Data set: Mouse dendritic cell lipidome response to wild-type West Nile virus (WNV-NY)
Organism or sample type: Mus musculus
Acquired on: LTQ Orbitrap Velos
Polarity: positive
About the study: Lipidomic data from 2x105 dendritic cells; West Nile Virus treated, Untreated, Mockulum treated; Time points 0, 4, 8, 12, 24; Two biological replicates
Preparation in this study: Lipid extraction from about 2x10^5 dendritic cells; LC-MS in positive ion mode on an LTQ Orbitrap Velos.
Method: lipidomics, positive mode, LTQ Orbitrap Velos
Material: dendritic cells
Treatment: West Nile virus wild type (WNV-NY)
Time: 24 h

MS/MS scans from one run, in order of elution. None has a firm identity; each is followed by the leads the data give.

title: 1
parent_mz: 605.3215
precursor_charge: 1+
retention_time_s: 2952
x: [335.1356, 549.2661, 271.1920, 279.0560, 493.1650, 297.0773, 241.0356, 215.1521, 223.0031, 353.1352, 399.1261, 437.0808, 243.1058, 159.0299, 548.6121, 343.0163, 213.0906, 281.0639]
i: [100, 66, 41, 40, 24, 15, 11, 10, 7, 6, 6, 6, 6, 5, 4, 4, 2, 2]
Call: The ion is C33H51O6P2+. A better scan would help confirm this.

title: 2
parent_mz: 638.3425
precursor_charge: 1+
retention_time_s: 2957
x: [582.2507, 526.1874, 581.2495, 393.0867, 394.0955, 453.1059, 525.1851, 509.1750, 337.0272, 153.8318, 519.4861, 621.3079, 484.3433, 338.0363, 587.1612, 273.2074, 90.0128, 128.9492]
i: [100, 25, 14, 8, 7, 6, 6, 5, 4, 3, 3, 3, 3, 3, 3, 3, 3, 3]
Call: The ion is C33H54NO7P2+. This ion alone may not settle the call. Some main peaks are unassigned, so the spectrum may be mixed.

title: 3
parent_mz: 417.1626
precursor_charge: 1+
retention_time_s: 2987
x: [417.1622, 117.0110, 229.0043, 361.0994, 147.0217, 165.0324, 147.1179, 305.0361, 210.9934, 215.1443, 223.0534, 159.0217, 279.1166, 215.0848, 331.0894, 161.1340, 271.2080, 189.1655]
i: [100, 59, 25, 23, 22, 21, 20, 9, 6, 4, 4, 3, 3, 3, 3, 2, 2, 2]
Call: Tentatively CC(C)(C)c1ccc(OP2OCC3(COP(O)OC3)CO2)c(C(C)(C)C)c1 or a related isomer (C19H30O6P2, [M+H]+).
Candidates for C19H30O6P2 [M+H]+, with the chance of each: CC(C)(C)c1ccc(OP2OCC3(COP(O)OC3)CO2)c(C(C)(C)C)c1: 0.35; CC(C)(C)c1cccc(C(C)(C)C)c1OP1OCC2(COP(O)OC2)CO1 (in silico): 0.03; none of these: 0.62
Peaks: 417.1622: C19H31O6P2+ (precursor); 361.0994: C15H23O6P2+ (C4H8 lost); 331.0894: C14H21O5P2+ (C5H10O lost); 305.0361: C11H15O6P2+; 279.1166: C15H20O3P+; 229.0043: C5H11O6P2+; 223.0534: C11H12O3P+; 215.1443: C15H19O+; 215.0848: C10H16O3P+; 210.9934: C5H9O5P2+; 159.0217: C6H8O3P+; 147.1179: C11H15+; 147.0217: C5H8O3P+

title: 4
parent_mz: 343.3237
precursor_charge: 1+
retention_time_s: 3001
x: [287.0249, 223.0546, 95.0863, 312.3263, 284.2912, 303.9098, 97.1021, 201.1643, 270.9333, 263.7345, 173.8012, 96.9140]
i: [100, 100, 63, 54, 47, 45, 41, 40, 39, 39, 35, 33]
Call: Tentative composition C21H43O3+.

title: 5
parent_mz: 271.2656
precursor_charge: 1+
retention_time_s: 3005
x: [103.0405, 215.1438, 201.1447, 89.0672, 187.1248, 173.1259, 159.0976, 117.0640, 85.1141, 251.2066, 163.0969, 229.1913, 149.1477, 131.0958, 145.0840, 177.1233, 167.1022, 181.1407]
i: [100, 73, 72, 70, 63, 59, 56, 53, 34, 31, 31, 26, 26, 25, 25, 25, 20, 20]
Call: Tentative composition C17H35O2+. Some main peaks are unassigned, so the spectrum may be mixed.

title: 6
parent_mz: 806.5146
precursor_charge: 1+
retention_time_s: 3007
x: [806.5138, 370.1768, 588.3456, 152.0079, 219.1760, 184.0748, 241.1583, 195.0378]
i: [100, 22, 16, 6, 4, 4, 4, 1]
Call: Tentatively CC(C)Cc1cc(Cn2c(=O)n(Cc3cc(CC(C)C)c(O)c(C(C)(C)C)c3)c(=O)n(Cc3cc(CC(C)C)c(O)c(C(C)(C)C)c3)c2=O)cc(C(C)(C)C)c1O or a related isomer (C48H69N3O6, [M+Na]+). Class: Benzene and substituted derivatives.
Candidates for C48H69N3O6 [M+Na]+, with the chance of each: Irganox 3114, CC(C)(C)c1cc(Cn2c(=O)n(Cc3cc(C(C)(C)C)c(O)c(C(C)(C)C)c3)c(=O)n(Cc3cc(C(C)(C)C)c(O)c(C(C)(C)C)c3)c2=O)cc(C(C)(C)C)c1O: 0.30; CC(C)Cc1cc(Cn2c(=O)n(Cc3cc(CC(C)C)c(O)c(C(C)(C)C)c3)c(=O)n(Cc3cc(CC(C)C)c(O)c(C(C)(C)C)c3)c2=O)cc(C(C)(C)C)c1O: 0.03; none of these: 0.67
Peaks: 806.5138: C48H69N3NaO6+ (precursor); 370.1768: C18H25N3NaO4+; 241.1583: C15H22NaO+; 219.1760: C15H23O+; 184.0748: C10H11NNaO+; 152.0079: C3H3N3NaO3+

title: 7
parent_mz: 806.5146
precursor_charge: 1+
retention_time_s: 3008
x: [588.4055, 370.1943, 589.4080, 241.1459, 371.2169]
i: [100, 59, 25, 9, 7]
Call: C48H69N3NaO6+; most likely C48H69N3O6 as [M+Na]+. No structure assigned. Class: Benzene and substituted derivatives. A better scan would help confirm this.
Candidates for C48H69N3O6 [M+Na]+, with the chance of each: Irganox 3114, CC(C)(C)c1cc(Cn2c(=O)n(Cc3cc(C(C)(C)C)c(O)c(C(C)(C)C)c3)c(=O)n(Cc3cc(C(C)(C)C)c(O)c(C(C)(C)C)c3)c2=O)cc(C(C)(C)C)c1O: 0.30; none of these: 0.70
Peaks: 371.2169: C16H32N2NaO6+; 370.1943: C24H24N3O+; 241.1459: C13H21O4+

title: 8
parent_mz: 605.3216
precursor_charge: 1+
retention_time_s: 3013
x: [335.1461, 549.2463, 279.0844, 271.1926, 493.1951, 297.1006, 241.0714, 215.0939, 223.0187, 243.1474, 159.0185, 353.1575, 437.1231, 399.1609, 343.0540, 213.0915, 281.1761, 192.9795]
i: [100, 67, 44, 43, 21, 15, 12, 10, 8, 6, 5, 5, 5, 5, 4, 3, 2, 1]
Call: The ion is C33H51O6P2+. A better scan would help confirm this.

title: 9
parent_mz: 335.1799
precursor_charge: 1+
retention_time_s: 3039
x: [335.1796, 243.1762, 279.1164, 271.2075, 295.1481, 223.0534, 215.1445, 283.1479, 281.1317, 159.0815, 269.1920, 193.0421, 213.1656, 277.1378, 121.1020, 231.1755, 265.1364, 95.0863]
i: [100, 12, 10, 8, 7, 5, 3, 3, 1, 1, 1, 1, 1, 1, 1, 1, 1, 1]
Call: Precursor loses C4H8 to 279.1164. Low-mass fragments fit 121.1020 C9H13+, 95.0863 C7H11+. Ranked ion formulas (unconfirmed): C19H28O3P+, score 0.25; C20H28ClO2+, score 0.17. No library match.

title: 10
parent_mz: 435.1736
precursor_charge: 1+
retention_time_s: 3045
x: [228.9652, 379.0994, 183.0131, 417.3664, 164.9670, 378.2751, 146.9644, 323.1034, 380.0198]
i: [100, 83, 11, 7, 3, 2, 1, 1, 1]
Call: The ion is C19H33O7P2+. A better scan would help confirm this.

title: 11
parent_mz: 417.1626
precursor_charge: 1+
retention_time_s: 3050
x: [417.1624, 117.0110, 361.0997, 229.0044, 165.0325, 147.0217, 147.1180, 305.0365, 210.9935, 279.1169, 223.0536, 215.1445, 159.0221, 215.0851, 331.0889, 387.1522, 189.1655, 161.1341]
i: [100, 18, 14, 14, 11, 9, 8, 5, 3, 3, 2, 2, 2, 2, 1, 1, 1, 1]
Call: Tentatively CC(C)(C)c1ccc(OP2OCC3(COP(O)OC3)CO2)c(C(C)(C)C)c1 or a related isomer (C19H30O6P2, [M+H]+).
Candidates for C19H30O6P2 [M+H]+, with the chance of each: CC(C)(C)c1ccc(OP2OCC3(COP(O)OC3)CO2)c(C(C)(C)C)c1: 0.35; CC(C)(C)c1cccc(C(C)(C)C)c1OP1OCC2(COP(O)OC2)CO1 (in silico): 0.03; none of these: 0.62
Peaks: 417.1624: C19H31O6P2+ (precursor); 387.1522: C18H29O5P2+ (CH2O lost); 361.0997: C15H23O6P2+ (C4H8 lost); 331.0889: C14H21O5P2+ (C5H10O lost); 305.0365: C11H15O6P2+; 279.1169: C15H20O3P+; 229.0044: C5H11O6P2+; 223.0536: C11H12O3P+; 215.1445: C15H19O+; 215.0851: C10H16O3P+; 210.9935: C5H9O5P2+; 189.1655: C14H21+; 161.1341: C12H17+; 159.0221: C6H8O3P+; 147.1180: C11H15+; 147.0217: C5H8O3P+

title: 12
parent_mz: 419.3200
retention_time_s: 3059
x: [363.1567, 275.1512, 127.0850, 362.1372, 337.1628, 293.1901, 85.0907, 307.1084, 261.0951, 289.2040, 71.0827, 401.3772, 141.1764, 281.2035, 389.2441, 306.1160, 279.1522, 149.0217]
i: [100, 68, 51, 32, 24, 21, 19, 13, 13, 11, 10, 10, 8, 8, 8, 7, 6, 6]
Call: Tentative composition C26H43O4+. A better scan would help confirm this. Some main peaks are unassigned, so the spectrum may be mixed.

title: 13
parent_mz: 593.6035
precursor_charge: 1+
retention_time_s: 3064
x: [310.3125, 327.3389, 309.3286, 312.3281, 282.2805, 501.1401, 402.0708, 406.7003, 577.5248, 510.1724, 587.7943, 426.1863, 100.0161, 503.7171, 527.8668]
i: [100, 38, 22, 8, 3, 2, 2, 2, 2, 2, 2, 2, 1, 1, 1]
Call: Likely CCCCCCCCCCCCCCCCCC(=O)NCCNC(=O)CCCCCCCCCCCCCCCCC or a close isomer (C38H76N2O2, [M+H]+). Class: Fatty Acyls.
Candidates for C38H76N2O2 [M+H]+, with the chance of each: CCCCCCCCCCCCCCCCCC(=O)NCCNC(=O)CCCCCCCCCCCCCCCCC: 0.74; none of these: 0.26
Peaks: 327.3389: C20H43N2O+; 312.3281: C20H42NO+; 310.3125: C20H40NO+; 309.3286: C20H41N2+

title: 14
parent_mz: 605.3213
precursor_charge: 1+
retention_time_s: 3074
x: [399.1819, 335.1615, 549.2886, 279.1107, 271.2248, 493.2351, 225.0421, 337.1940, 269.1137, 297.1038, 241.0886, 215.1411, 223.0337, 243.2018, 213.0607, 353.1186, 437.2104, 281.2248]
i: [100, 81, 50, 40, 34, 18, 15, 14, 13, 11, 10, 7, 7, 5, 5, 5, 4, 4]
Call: The ion is C33H51O6P2+. A better scan would help confirm this.

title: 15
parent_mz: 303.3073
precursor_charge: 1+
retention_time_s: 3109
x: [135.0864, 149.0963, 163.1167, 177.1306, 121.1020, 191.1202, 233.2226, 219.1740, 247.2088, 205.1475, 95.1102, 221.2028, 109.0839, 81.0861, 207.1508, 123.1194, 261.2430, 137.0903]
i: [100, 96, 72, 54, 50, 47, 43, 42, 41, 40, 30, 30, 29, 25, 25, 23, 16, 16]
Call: The ion is C22H39+. A better scan would help confirm this. Some main peaks are unassigned, so the spectrum may be mixed.
